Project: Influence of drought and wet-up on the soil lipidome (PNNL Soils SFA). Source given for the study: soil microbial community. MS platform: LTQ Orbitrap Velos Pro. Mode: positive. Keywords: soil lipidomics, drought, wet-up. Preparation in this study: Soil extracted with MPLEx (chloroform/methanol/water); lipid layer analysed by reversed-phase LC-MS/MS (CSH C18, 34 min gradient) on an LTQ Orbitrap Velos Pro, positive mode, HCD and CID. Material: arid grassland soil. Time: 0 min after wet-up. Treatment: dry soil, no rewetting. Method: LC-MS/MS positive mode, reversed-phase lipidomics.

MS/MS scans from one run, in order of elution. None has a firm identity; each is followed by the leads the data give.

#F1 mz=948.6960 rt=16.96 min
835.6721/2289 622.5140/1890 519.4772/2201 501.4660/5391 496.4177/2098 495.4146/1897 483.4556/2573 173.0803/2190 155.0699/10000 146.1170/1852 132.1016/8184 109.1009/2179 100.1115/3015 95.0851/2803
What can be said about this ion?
Fragments with one fitting formula: 155.0699 C8H11O3+, 132.1016 C6H14NO2+, 100.1115 C6H14N+.

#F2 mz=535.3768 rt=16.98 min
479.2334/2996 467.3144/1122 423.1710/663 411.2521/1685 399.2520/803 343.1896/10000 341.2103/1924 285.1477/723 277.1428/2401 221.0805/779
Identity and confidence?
Neutral losses: C5H8 to 467.3144. Tentative composition C35H51O4+. Likely class: Prenol lipids.

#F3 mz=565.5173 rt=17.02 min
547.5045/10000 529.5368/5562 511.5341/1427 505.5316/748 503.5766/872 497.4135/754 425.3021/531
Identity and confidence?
Ion formula C36H69O4+; adduct and structure open. Likely class: Fatty Acyls. A better scan would help confirm this.
